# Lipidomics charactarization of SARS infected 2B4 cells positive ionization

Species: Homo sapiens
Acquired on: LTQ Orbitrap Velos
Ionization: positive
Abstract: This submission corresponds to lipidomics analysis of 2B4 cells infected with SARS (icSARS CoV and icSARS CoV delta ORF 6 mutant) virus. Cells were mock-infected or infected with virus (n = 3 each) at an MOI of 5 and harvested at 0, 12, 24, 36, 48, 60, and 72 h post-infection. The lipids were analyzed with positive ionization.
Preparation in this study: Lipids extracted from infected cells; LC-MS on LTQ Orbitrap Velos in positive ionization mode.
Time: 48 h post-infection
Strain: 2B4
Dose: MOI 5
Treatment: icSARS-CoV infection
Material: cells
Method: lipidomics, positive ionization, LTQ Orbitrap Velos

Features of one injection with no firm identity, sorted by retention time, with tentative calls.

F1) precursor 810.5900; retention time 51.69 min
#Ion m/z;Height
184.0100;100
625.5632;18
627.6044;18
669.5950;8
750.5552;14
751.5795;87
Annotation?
Best ion formula, uncertain: C46H83NO8P+. The selected precursor is its M+2 isotope peak.

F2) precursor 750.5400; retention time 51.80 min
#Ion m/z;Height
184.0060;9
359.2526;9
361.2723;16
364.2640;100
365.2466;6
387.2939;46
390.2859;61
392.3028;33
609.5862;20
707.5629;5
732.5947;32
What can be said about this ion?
Best ion formula, uncertain: C43H77NO7P+. Estimated probability 0.85.
Peak assignments: 361.2723 = C23H37O3+ | 364.2640 = C25H34NO+ | 365.2466 = C25H33O2+ | 609.5862 = C42H75NO+•

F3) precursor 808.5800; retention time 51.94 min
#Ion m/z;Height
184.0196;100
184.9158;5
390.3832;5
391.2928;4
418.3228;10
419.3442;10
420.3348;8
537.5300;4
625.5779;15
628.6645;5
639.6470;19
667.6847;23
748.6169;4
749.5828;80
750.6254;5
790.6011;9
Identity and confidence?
Best ion formula, uncertain: C46H83NO8P+. This scan alone may not settle the call.

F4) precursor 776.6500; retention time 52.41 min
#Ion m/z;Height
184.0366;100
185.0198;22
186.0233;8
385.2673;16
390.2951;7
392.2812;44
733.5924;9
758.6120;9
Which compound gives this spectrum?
Tentatively the lipid PC O-36:0 (C44H90NO7P, [M+H]+). This scan alone may not settle the call. Estimated probability 0.65.
Peak assignments: 184.0366 = C4H11NO5P+ | 185.0198 = C4H10O6P+

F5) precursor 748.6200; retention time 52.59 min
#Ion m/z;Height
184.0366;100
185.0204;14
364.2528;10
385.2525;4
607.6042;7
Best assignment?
Likely the lipid PC O-34:0 (C42H86NO7P, [M+H]+). Estimated probability 0.87.
Peak assignments: 184.0366 = C4H11NO5P+ | 185.0204 = C4H10O6P+ | 607.6042 = C40H79O3+

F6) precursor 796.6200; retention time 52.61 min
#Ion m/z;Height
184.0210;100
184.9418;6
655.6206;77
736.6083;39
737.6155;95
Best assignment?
Best ion formula, uncertain: C46H87NO7P+.

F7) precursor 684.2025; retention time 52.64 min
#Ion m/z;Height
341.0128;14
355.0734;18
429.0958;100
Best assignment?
Reads as siloxane background ion. This scan alone may not settle the call. Estimated probability 0.93.

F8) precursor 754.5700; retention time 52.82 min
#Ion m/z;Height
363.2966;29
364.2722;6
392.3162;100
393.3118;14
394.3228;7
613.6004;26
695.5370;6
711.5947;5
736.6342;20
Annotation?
Best ion formula, uncertain: C43H81NO7P+. Estimated probability 0.62.
Peak assignments: 392.3162 = C24H42NO3+ | 393.3118 = C21H46O4P+ | 695.5370 = C41H76O6P+
